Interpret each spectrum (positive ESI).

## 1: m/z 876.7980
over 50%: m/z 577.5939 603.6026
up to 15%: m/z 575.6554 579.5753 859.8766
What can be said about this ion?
Ion formula C55H106NO6+; adduct and structure open. This scan alone may not settle the call. tR 1699 s.

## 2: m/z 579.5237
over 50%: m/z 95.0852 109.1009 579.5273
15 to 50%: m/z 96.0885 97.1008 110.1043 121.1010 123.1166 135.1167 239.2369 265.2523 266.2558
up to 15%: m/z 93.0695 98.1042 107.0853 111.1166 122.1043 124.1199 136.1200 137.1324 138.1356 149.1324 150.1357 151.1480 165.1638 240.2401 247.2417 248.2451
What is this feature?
Tentative formulas, best first: C39H67N2O+ (67% of fragment height). Fragments with one fitting formula: 165.1638 C12H21+, 151.1480 C11H19+, 149.1324 C11H17+, 137.1324 C10H17+, 135.1167 C10H15+, 123.1166 C9H15+, 121.1010 C9H13+, 111.1166 C8H15+, 109.1009 C8H13+, 107.0853 C8H11+, 97.1008 C7H13+, 95.0852 C7H11+, 93.0695 C7H9+. tR 1698 s.

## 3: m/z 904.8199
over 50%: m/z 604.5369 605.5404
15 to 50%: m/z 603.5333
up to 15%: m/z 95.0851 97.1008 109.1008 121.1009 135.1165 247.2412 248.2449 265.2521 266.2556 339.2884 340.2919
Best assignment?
Ion formula C57H108NO6+; adduct and structure open. The selected precursor is its M+2 isotope peak. tR 1693 s.

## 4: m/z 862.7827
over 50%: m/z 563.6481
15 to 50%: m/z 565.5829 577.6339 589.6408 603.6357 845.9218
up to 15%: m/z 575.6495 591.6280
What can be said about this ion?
Tentative composition C54H104NO6+. This scan alone may not settle the call. tR 1677 s.

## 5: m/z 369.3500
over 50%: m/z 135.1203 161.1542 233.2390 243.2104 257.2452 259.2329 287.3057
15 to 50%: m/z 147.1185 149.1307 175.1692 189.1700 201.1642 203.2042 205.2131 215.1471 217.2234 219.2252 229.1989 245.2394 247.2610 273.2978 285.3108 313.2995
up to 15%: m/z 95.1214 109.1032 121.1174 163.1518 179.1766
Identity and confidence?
Tentative composition C27H45+. Some main peaks are unassigned, so the spectrum may be mixed. tR 1682 s.

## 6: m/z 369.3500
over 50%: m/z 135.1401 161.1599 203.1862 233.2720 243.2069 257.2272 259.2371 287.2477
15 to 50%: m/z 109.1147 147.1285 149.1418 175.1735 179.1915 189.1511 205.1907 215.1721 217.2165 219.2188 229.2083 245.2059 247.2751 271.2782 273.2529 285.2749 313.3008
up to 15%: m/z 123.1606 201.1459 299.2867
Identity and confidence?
Ion formula C27H45+; adduct and structure open. This scan alone may not settle the call. Some main peaks are unassigned, so the spectrum may be mixed. tR 1691 s.

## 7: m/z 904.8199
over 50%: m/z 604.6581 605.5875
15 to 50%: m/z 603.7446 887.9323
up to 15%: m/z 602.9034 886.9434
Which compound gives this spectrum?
Tentative composition C57H108NO6+. The selected precursor is its M+2 isotope peak. tR 1693 s.

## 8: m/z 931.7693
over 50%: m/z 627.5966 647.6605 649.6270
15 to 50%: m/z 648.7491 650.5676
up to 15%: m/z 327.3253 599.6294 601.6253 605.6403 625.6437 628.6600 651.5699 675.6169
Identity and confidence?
Ion formula C59H104NaO6+; adduct and structure open. This scan alone may not settle the call. tR 1687 s.

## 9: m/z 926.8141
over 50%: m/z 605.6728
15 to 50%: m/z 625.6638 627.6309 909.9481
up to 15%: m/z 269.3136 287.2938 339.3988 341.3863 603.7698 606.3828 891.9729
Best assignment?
Tentative composition C59H108NO6+. tR 1689 s.

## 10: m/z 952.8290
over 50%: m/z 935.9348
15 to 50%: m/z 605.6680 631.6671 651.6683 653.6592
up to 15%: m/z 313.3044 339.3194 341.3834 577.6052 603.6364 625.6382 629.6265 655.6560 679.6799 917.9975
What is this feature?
Tentative composition C61H110NO6+. tR 1687 s.

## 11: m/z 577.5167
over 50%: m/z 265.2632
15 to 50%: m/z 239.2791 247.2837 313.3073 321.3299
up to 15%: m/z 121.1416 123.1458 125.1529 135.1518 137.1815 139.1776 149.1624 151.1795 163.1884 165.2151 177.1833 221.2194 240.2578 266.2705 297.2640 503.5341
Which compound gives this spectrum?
Ion formula C37H69O4+; adduct and structure open. This scan alone may not settle the call. tR 1691 s.

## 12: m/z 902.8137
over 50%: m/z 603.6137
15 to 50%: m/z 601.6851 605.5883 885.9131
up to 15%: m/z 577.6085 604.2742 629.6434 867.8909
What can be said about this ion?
Tentative composition C57H108NO6+. tR 1699 s.

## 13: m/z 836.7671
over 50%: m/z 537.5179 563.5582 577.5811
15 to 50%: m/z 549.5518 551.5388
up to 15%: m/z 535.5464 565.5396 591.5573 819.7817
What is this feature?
Tentative composition C52H102NO6+. This scan alone may not settle the call. tR 1683 s.

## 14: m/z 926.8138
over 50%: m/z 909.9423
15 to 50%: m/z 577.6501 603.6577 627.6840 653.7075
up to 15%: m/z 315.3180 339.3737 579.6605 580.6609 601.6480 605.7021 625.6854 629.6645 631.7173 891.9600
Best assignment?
Tentative composition C59H108NO6+. tR 1681 s.

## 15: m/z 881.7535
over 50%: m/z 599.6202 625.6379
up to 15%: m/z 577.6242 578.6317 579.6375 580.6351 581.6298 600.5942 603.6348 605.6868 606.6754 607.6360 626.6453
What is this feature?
Ion formula C55H102NaO6+; adduct and structure open. This scan alone may not settle the call. tR 1694 s.

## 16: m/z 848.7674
over 50%: m/z 549.5564 [C37H73O2+] 551.5106 575.5405 [C38H71O3+] 577.5513 [C38H73O3+]
up to 15%: m/z 313.2658 547.5197 579.5797 603.5684 [C40H75O3+] 605.5881 831.8213
What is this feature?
Ion formula C53H102NO6+; adduct and structure open. Class: Glycerolipids. This scan alone may not settle the call. tR 1679 s.

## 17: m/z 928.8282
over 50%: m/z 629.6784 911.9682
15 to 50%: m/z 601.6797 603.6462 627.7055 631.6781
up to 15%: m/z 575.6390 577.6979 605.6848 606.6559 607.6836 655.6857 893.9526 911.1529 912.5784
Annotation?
Tentative composition C59H110NO6+. tR 1700 s.

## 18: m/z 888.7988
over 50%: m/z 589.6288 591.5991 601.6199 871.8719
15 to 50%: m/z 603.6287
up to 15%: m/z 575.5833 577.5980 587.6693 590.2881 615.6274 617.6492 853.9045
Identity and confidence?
Tentative composition C56H106NO6+. tR 1684 s.

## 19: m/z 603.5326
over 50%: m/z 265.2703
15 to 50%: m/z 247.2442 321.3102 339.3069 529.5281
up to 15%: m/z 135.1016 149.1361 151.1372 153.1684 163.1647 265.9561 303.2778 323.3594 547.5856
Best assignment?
Tentative composition C39H71O4+. This scan alone may not settle the call. tR 1693 s.

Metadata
Species: Homo sapiens
Instrument: LTQ Velos ETD
Method: LC-MS/MS lipidomics positive mode
Clinical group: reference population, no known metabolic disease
Material: blood plasma
Title: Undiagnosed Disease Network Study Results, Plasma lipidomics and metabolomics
